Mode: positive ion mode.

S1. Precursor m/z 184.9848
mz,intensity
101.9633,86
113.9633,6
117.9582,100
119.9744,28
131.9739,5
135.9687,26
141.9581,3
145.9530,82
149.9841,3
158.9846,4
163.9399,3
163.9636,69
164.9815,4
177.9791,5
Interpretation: Reads as inorganic or metal-containing ion. (p = 0.80). Retention time: 752 s.

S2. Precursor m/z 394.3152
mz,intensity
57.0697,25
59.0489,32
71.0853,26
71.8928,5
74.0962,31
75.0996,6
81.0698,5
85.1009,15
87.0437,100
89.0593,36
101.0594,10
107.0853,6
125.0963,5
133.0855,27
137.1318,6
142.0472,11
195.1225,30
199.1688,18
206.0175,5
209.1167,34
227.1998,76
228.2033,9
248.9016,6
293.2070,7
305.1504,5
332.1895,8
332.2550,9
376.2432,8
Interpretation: Best ion formula, uncertain: C20H44NO6+. (p = 0.84). Retention time: 757 s.
Peak assignments: 57.0697 C4H9+ | 59.0489 C3H7O+ | 71.0853 C5H11+ | 81.0698 C6H9+ | 85.1009 C6H13+ | 87.0437 C4H7O2+ | 89.0593 C4H9O2+ | 101.0594 C5H9O2+ | 107.0853 C8H11+ | 125.0963 C8H13O+ | 137.1318 C10H17+ | 195.1225 C8H19O5+ | 199.1688 C12H23O2+ | 209.1167 C12H17O3+

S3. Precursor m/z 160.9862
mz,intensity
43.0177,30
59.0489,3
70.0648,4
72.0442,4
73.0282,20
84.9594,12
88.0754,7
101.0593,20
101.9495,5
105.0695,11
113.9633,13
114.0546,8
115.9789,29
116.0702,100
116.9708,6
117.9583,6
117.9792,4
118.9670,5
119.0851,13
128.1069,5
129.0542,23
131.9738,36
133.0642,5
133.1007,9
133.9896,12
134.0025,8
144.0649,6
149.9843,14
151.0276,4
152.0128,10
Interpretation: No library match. Formula: undetermined. Retention time: 753 s.

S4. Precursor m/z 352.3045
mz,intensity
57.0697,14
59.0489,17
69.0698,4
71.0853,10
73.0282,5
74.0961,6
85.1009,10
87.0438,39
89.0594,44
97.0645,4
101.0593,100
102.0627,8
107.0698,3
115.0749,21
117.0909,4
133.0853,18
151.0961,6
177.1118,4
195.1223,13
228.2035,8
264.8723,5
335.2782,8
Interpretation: Tentatively 2-[2-[2-(2-decoxyethoxy)ethoxy]ethoxy]ethanol, CCCCCCCCCCOCCOCCOCCOCCO or a related isomer (C18H38O5, [M+NH4]+). Class: Organooxygen compounds. (p = 0.51). Retention time: 758 s.
Peak assignments: 57.0697 C4H9+ | 59.0489 C3H7O+ | 71.0853 C5H11+ | 73.0282 C3H5O2+ | 85.1009 C6H13+ | 87.0438 C4H7O2+ | 97.0645 C6H9O+ | 101.0593 C5H9O2+ | 115.0749 C6H11O2+ | 117.0909 C6H13O2+ | 151.0961 C6H15O4+ | 195.1223 C8H19O5+ | 335.2782 C18H39O5+ (loss of NH3)

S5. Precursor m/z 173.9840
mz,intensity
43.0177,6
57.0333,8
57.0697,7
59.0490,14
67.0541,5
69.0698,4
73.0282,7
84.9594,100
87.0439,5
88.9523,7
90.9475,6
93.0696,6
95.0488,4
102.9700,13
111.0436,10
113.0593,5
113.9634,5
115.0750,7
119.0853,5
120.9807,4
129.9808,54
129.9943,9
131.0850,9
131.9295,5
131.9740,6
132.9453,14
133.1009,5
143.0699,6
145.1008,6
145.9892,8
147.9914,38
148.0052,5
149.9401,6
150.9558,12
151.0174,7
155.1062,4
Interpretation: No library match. Formula: undetermined. Small ions: 43.0177 C2H3O+. Retention time: 674 s.

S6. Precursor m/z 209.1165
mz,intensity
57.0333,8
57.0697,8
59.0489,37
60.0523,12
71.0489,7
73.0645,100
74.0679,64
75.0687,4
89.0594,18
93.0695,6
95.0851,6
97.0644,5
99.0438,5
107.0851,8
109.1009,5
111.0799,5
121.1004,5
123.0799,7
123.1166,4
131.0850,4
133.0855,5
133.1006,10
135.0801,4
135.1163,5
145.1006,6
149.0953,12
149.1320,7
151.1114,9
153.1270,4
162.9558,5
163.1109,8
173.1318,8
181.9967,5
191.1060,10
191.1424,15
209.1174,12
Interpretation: Likely formula C12H16O3 ([M+H]+, ion C12H17O3+). (p = 0.86). Retention time: 719 s.
Peak assignments: 57.0333 C3H5O+ | 57.0697 C4H9+ | 59.0489 C3H7O+ | 71.0489 C4H7O+ | 73.0645 C4H9O+ | 93.0695 C7H9+ | 95.0851 C7H11+ | 97.0644 C6H9O+ | 99.0438 C5H7O2+ | 107.0851 C8H11+ | 109.1009 C8H13+ | 111.0799 C7H11O+ (loss of C5H6O2) | 121.1004 C9H13+ (loss of C3H4O3) | 123.0799 C8H11O+ (loss of C4H6O2) | 123.1166 C9H15+ (loss of C3H2O3) | 131.0850 C10H11+ (loss of C2H6O3) | 135.0801 C9H11O+ (loss of C3H6O2) | 135.1163 C10H15+ (loss of C2H2O3) | 145.1006 C11H13+ (loss of CH2O2 + H2O) | 149.0953 C10H13O+ (loss of C2H4O2) | 151.1114 C10H15O+ (loss of C2H2O2) | 153.1270 C10H17O+ (loss of C2O2) | 163.1109 C11H15O+ (loss of CH2O2) | 191.1060 C12H15O2+ (loss of H2O) | 209.1174 precursor

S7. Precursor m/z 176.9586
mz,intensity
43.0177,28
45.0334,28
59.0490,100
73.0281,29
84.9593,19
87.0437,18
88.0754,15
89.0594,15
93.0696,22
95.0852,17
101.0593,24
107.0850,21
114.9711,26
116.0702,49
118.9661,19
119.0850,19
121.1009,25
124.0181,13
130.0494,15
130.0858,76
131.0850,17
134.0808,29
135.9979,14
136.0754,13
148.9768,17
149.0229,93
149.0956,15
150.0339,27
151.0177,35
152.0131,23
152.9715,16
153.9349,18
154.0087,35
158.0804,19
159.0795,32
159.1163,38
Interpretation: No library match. Formula: undetermined. Retention time: 714 s.

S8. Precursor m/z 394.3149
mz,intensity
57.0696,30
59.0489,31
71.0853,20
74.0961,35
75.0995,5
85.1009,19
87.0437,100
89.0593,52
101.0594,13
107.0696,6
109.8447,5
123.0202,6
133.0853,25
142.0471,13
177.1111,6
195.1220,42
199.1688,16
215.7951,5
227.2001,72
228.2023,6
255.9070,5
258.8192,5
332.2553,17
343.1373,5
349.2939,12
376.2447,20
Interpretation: Best ion formula, uncertain: C20H44NO6+. (p = 0.84). Retention time: 805 s.
Peak assignments: 57.0696 C4H9+ | 59.0489 C3H7O+ | 71.0853 C5H11+ | 85.1009 C6H13+ | 87.0437 C4H7O2+ | 89.0593 C4H9O2+ | 101.0594 C5H9O2+ | 107.0696 C4H11O3+ | 177.1111 C8H17O4+ | 195.1220 C8H19O5+ | 199.1688 C12H23O2+ | 349.2939 C19H41O5+ (loss of CH3NO)

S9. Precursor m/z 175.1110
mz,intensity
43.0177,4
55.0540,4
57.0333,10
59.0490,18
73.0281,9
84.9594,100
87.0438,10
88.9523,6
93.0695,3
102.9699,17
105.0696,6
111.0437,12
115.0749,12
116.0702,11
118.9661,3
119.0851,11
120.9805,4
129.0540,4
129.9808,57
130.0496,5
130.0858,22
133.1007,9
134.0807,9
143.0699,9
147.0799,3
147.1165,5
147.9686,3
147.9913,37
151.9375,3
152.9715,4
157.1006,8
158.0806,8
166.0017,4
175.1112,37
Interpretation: The ion is C12H15O+. Another ion of the same compound would help confirm this. Much of the strong signal is not assigned to this ion. Retention time: 657 s.

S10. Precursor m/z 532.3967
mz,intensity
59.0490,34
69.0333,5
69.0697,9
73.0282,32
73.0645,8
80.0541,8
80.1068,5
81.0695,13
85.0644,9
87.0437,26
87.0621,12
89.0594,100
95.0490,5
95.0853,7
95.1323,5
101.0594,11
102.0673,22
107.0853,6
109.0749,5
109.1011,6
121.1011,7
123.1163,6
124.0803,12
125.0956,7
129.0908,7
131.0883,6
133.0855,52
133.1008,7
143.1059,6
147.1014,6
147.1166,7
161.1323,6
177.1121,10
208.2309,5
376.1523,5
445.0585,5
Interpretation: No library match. Formula: undetermined. Small ions: 161.1323 C12H17+, 147.1166 C11H15+, 147.1014 C7H15O3+, 143.1059 C8H15O2+, 129.0908 C7H13O2+, 125.0956 C8H13O+, 123.1163 C9H15+, 121.1011 C9H13+, 109.1011 C8H13+, 107.0853 C8H11+, 101.0594 C5H9O2+, 95.0853 C7H11+, 89.0594 C4H9O2+, 87.0437 C4H7O2+, 85.0644 C5H9O+, 81.0695 C6H9+, 73.0645 C4H9O+, 73.0282 C3H5O2+, 69.0697 C5H9+, 59.0490 C3H7O+. Retention time: 713 s.

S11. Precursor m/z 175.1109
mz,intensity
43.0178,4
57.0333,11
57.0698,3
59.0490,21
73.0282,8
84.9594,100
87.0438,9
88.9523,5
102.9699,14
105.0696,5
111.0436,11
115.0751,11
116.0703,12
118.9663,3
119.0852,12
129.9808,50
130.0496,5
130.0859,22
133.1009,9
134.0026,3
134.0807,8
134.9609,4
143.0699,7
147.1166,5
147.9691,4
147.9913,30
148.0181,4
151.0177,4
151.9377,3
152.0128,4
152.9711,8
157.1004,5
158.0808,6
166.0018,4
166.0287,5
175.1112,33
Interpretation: Best ion formula, uncertain: C12H15O+. Possibly formed in the source. Much of the strong signal is not assigned to this ion. Retention time: 760 s.

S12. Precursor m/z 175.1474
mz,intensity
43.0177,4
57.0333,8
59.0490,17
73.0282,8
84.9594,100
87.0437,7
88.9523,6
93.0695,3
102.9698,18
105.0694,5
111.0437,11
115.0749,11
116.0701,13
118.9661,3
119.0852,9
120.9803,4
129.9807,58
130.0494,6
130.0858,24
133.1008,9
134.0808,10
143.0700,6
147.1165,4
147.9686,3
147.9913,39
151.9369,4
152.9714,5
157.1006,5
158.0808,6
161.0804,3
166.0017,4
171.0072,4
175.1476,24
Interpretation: Best ion formula, uncertain: C13H19+. Another ion of the same compound would help confirm this. Much of the strong signal is not assigned to this ion. Retention time: 759 s.

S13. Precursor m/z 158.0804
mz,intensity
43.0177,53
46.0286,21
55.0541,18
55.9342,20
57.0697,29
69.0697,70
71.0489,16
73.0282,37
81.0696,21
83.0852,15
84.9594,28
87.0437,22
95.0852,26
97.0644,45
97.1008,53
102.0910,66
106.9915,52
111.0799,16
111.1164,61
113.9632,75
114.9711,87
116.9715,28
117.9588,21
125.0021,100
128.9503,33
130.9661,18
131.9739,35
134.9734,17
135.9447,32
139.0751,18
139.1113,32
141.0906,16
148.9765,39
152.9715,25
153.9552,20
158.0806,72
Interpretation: Best ion formula, uncertain: C7H12NO3+. The call may need more than this one scan. Retention time: 707 s.

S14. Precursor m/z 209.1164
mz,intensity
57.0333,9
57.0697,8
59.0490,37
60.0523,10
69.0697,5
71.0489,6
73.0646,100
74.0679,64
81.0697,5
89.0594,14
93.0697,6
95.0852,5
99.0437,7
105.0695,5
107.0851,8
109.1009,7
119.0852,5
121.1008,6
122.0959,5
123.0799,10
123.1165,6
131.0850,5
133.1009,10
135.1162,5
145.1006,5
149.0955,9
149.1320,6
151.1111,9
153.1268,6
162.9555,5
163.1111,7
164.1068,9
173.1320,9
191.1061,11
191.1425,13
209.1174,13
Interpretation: Likely formula C12H16O3 ([M+H]+, ion C12H17O3+). (p = 0.86). Retention time: 655 s.
Peak assignments: 57.0333 C3H5O+ | 57.0697 C4H9+ | 59.0490 C3H7O+ | 69.0697 C5H9+ | 71.0489 C4H7O+ | 73.0646 C4H9O+ | 81.0697 C6H9+ | 93.0697 C7H9+ | 95.0852 C7H11+ | 99.0437 C5H7O2+ | 105.0695 C8H9+ | 107.0851 C8H11+ | 109.1009 C8H13+ | 119.0852 C9H11+ (loss of C3H6O3) | 121.1008 C9H13+ (loss of C3H4O3) | 123.0799 C8H11O+ (loss of C4H6O2) | 123.1165 C9H15+ (loss of C3H2O3) | 131.0850 C10H11+ (loss of C2H6O3) | 135.1162 C10H15+ (loss of C2H2O3) | 145.1006 C11H13+ (loss of CH2O2 + H2O) | 149.0955 C10H13O+ (loss of C2H4O2) | 151.1111 C10H15O+ (loss of C2H2O2) | 153.1268 C10H17O+ (loss of C2O2) | 163.1111 C11H15O+ (loss of CH2O2) | 191.1061 C12H15O2+ (loss of H2O) | 209.1174 precursor

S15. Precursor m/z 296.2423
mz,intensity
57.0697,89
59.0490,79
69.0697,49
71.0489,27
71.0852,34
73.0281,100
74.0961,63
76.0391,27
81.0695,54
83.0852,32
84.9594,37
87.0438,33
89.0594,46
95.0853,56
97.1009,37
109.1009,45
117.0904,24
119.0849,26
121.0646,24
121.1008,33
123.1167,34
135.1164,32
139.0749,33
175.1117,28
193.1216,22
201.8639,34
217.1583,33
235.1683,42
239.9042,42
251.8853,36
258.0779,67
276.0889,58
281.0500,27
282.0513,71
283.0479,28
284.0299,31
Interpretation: Best ion formula, uncertain: C14H34NO5+. The call may need more than this one scan. (p = 0.59). Retention time: 662 s.
Peak assignments: 57.0697 C4H9+ | 59.0490 C3H7O+ | 69.0697 C5H9+ | 71.0489 C4H7O+ | 71.0852 C5H11+ | 73.0281 C3H5O2+ | 81.0695 C6H9+ | 83.0852 C6H11+ | 87.0438 C4H7O2+ | 89.0594 C4H9O2+ | 95.0853 C7H11+ | 97.1009 C7H13+ | 109.1009 C8H13+ | 117.0904 C6H13O2+ | 119.0849 C9H11+ | 121.0646 C8H9O+ | 121.1008 C9H13+ | 123.1167 C9H15+ | 135.1164 C10H15+ | 139.0749 C8H11O2+

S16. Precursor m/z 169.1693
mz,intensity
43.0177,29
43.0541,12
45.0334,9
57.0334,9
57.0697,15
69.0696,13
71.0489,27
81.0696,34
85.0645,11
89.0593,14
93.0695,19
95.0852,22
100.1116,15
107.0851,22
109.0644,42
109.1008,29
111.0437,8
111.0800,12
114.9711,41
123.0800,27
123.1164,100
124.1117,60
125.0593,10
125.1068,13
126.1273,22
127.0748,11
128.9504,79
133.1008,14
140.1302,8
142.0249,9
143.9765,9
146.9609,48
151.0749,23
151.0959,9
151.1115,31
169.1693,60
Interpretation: Best ion formula, uncertain: C10H21N2+. Retention time: 718 s.

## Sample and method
Source: Archangium primigenium
MS platform: Orbitrap Fusion
Sample: method: Orbitrap Fusion
Dataset: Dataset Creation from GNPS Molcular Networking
Tags: Archangium
Accession: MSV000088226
